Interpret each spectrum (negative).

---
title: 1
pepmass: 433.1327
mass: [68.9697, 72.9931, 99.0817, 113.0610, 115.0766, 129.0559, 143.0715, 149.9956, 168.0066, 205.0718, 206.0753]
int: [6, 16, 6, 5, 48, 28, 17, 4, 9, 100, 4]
Tentative formulas, best first: C22H25O7S- (score 0.52, explains 87%). If right, neutral C22H26O7S, [M-H]-. Under C22H25O7S-: peaks explained: 205.0718 C8H13O6-, 143.0715 C7H11O3-, 129.0559 C6H9O3-, 115.0766 C6H11O2-, 113.0610 C6H9O2-, 99.0817 C6H11O-, 72.9931 C2HO3-. CE 27.5.

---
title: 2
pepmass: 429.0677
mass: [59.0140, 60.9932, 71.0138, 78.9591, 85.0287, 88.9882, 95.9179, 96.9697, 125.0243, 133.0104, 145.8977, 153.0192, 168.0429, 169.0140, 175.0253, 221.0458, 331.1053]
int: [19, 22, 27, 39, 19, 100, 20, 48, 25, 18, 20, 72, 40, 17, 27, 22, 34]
Ion formula probably C17H17O13-. CE 27.5.
Annotated peaks: 221.0458: C11H9O5-; 175.0253: C6H7O6-; 169.0140: C7H5O5-; 168.0429: C8H8O4-•; 153.0192: C7H5O4-; 125.0243: C6H5O3-; 88.9882: C2HO4-; 85.0287: C4H5O2-; 71.0138: C3H3O2-; 60.9932: CHO3-; 59.0140: C2H3O2-

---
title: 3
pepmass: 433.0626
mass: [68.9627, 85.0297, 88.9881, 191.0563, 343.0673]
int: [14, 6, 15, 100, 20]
Tentative formulas, best first: C16H17O14- (score 0.90, explains 74%). If right, neutral C16H18O14, [M-H]-. Under C16H17O14-: fragments: 343.0673 C14H15O10-, 191.0563 C7H11O6-, 88.9881 C2HO4-, 85.0297 C4H5O2-. CE 27.5.

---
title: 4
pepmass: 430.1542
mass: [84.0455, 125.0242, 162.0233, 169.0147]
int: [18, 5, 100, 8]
Ion C19H28NO8S-, likely [M-H]- of C19H29NO8S; structure open. CE 27.5.
Annotated peaks: 169.0147: C7H5O5-; 162.0233: C5H8NO3S-; 125.0242: C6H5O3-; 84.0455: C4H6NO-

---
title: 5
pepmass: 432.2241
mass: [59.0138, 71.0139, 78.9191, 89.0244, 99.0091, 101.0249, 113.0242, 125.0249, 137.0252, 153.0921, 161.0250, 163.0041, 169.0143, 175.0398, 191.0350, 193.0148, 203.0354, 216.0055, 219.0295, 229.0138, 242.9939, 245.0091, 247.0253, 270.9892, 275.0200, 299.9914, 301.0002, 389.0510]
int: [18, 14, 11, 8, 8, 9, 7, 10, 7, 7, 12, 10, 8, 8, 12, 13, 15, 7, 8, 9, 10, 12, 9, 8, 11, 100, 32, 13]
Fragments with one fitting formula: 125.0249 C6H5O3-, 113.0242 C5H5O3-, 101.0249 C4H5O3-, 99.0091 C4H3O3-, 89.0244 C3H5O3-, 71.0139 C3H3O2-, 59.0138 C2H3O2-. CE 27.5.

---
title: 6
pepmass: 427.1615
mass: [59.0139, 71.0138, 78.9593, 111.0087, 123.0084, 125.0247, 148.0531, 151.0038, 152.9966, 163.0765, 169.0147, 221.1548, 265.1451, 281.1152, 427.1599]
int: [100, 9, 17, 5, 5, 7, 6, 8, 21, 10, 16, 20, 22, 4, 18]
Ion formula probably C20H27O10-. CE 27.5.
Annotated peaks: 427.1599: precursor; 265.1451: C15H21O4-; 221.1548: C14H21O2-; 169.0147: C7H5O5-; 163.0765: C10H11O2-; 125.0247: C6H5O3-; 111.0087: C5H3O3-; 71.0138: C3H3O2-; 59.0139: C2H3O2-

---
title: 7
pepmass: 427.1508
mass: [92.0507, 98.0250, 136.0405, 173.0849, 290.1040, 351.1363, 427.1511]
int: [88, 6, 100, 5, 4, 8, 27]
Ion formula probably C22H23N2O7-. CE 27.5.
Annotated peaks: 427.1511: precursor; 351.1363: C20H19N2O4- loss of C2H4O3; 290.1040: C15H16NO5-; 136.0405: C7H6NO2-; 98.0250: C4H4NO2-; 92.0507: C6H6N-

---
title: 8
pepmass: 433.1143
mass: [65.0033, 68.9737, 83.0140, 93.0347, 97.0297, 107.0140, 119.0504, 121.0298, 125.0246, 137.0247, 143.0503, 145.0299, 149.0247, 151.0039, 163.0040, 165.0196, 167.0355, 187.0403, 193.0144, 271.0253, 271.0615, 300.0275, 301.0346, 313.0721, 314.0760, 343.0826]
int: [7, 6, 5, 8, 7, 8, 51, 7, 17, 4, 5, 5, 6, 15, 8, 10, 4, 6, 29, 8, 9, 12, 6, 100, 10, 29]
[M-H]- of C21H22O10; probably 8-C-Glucosylnaringenin, O=C1CC(c2ccc(O)cc2)Oc2c1c(O)cc(O)c2C1OC(CO)C(O)C(O)C1O or a near isomer. Likely class: Flavonoids. CE 27.5.
Annotated peaks: 343.0826: C18H15O7- loss of C3H6O3; 313.0721: C17H13O6-; 300.0275: C15H8O7-•; 271.0615: C15H11O5-; 193.0144: C9H5O5-; 187.0403: C11H7O3-; 167.0355: C8H7O4-; 165.0196: C8H5O4-; 149.0247: C8H5O3-; 145.0299: C9H5O2-; 143.0503: C10H7O-; 137.0247: C7H5O3-; 125.0246: C6H5O3-; 121.0298: C7H5O2-; 119.0504: C8H7O-; 97.0297: C5H5O2-; 93.0347: C6H5O-; 83.0140: C4H3O2-; 65.0033: C4HO-
Possible structures for C21H22O10 [M-H]- (probability): 0.17 Hemiphloin, O=C1CC(c2ccc(O)cc2)Oc2cc(O)c(C3OC(CO)C(O)C(O)C3O)c(O)c21; 0.13 8-C-Glucosylnaringenin, O=C1CC(c2ccc(O)cc2)Oc2c1c(O)cc(O)c2C1OC(CO)C(O)C(O)C1O; 0.70 not listed

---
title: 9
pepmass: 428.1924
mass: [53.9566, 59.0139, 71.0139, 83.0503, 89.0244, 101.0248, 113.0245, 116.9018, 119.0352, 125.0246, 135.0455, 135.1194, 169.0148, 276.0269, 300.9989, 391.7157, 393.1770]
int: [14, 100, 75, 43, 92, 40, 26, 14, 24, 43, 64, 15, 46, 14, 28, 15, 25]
Ion formula probably C20H30NO9-. CE 27.5.
Annotated peaks: 169.0148: C7H5O5-; 135.0455: C8H7O2-; 125.0246: C6H5O3-; 119.0352: C4H7O4-; 113.0245: C5H5O3-; 101.0248: C4H5O3-; 89.0244: C3H5O3-; 83.0503: C5H7O-; 71.0139: C3H3O2-; 59.0139: C2H3O2-
Possible structures for C20H31NO9 [M-H]- (probability): 0.29 CCC(O)C(O)C(COC1OC(CO)C(O)C(O)C1O)NC(=O)Cc1ccccc1; 0.03 OCC1OC(OC2C(O)C(O)CN(CCc3ccccc3)C2CO)C(O)C(O)C1O; 0.68 not listed

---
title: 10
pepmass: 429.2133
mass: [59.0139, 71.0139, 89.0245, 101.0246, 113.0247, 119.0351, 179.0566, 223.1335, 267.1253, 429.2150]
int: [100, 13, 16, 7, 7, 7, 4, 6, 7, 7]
Ion C21H33O9-, likely [M-H]- of C21H34O9; structure open. CE 27.5.
Annotated peaks: 429.2150: precursor; 223.1335: C13H19O3-; 179.0566: C6H11O6-; 119.0351: C4H7O4-; 113.0247: C5H5O3-; 101.0246: C4H5O3-; 89.0245: C3H5O3-; 71.0139: C3H3O2-; 59.0139: C2H3O2-

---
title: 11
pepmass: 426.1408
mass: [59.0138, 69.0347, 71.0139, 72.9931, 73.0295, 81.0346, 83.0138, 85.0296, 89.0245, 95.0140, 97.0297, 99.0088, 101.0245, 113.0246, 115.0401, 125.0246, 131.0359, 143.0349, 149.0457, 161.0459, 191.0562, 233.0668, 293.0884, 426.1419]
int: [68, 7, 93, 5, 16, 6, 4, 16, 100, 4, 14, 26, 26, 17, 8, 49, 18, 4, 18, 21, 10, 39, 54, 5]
Tentatively Vicianin, N#CC(OC1OC(COC2OCC(O)C(O)C2O)C(O)C(O)C1O)c1ccccc1 or a related isomer (C19H25NO10, [M-H]-). Likely class: Organooxygen compounds. CE 27.5.
Annotated peaks: 426.1419: precursor; 293.0884: C11H17O9-; 233.0668: C9H13O7-; 191.0562: C7H11O6-; 161.0459: C6H9O5-; 149.0457: C5H9O5-; 143.0349: C6H7O4-; 131.0359: C5H7O4-; 125.0246: C6H5O3-; 115.0401: C5H7O3-; 113.0246: C5H5O3-; 101.0245: C4H5O3-; 99.0088: C4H3O3-; 97.0297: C5H5O2-; 95.0140: C5H3O2-; 89.0245: C3H5O3-; 85.0296: C4H5O2-; 83.0138: C4H3O2-; 81.0346: C5H5O-; 73.0295: C3H5O2-; 72.9931: C2HO3-; 71.0139: C3H3O2-; 69.0347: C4H5O-; 59.0138: C2H3O2-
Possible structures for C19H25NO10 [M-H]- (probability): 0.26 Vicianin, N#CC(OC1OC(COC2OCC(O)C(O)C2O)C(O)C(O)C1O)c1ccccc1; 0.07 N#CC(OC1OC(COC2OCC(O)(CO)C2O)C(O)C(O)C1O)c1ccccc1; 0.67 not listed

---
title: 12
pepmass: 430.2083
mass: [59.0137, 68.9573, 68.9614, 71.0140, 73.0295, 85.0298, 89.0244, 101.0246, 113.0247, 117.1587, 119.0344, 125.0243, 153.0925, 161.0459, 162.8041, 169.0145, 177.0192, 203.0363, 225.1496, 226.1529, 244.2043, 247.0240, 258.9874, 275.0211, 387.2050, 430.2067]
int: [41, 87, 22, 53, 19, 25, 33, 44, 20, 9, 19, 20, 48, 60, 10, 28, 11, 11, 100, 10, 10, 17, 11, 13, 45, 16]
Ion formula probably C20H32NO9-. CE 27.5.
Annotated peaks: 430.2067: precursor; 225.1496: C13H21O3-; 203.0363: C11H7O4-; 177.0192: C9H5O4-; 169.0145: C7H5O5-; 161.0459: C6H9O5-; 153.0925: C9H13O2-; 125.0243: C6H5O3-; 119.0344: C4H7O4-; 113.0247: C5H5O3-; 101.0246: C4H5O3-; 89.0244: C3H5O3-; 85.0298: C4H5O2-; 73.0295: C3H5O2-; 71.0140: C3H3O2-; 59.0137: C2H3O2-

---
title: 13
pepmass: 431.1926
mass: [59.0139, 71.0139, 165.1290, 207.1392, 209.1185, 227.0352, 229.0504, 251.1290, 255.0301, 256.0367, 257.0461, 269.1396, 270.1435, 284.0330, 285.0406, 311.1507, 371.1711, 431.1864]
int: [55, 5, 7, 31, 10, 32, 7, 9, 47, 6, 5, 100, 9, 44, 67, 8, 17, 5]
Precursor loses C2H4O2 to 371.1711, C6H10O5 to 269.1396. Fragments with one fitting formula: 165.1290 C11H17O-, 71.0139 C3H3O2-, 59.0139 C2H3O2-. CE 27.5.

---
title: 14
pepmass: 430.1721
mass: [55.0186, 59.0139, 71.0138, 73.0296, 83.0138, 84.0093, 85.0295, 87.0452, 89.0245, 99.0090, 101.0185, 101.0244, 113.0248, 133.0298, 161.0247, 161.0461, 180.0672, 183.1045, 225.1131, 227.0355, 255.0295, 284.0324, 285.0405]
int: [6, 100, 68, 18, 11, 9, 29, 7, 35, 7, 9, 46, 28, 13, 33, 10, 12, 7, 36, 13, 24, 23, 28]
Ion C19H28NO10-, likely [M-H]- of C19H29NO10; structure open. CE 27.5.
Annotated peaks: 227.0355: C13H7O4-; 225.1131: C12H17O4-; 180.0672: C9H10NO3-; 161.0461: C6H9O5-; 161.0247: C9H5O3-; 133.0298: C8H5O2-; 113.0248: C5H5O3-; 101.0244: C4H5O3-; 99.0090: C4H3O3-; 89.0245: C3H5O3-; 87.0452: C4H7O2-; 85.0295: C4H5O2-; 84.0093: C3H2NO2-; 83.0138: C4H3O2-; 73.0296: C3H5O2-; 71.0138: C3H3O2-; 59.0139: C2H3O2-; 55.0186: C3H3O-
Possible structures for C19H29NO10 [M-H]- (probability): 0.34 OCC1OC(OC2C(CO)OC(O)C(NCc3ccccc3)C2O)C(O)C(O)C1O; 0.08 Cc1ccc(NC2OC(CO)C(OC3OC(CO)C(O)C(O)C3O)C(O)C2O)cc1; 0.05 OCC1OC(OC2C(CO)OC(CO)(NCc3ccccc3)C2O)C(O)C(O)C1O; 0.04 NC1C(O)C(OC2OC(CO)C(O)C(O)C2O)C(CO)OC1(O)Cc1ccccc1; 0.49 not listed

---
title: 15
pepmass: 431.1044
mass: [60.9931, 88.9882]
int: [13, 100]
Tentative formulas, best first: C14H23O15- (score 0.88, explains 75%); C27H15N2O4- (score 0.08, explains 80%). Under C14H23O15-: peaks explained: 88.9882 C2HO4-, 60.9931 CHO3-. CE 27.5.

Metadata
Organism listed for the study: Persicaria chinensis
MS platform: Q Exactive
Study: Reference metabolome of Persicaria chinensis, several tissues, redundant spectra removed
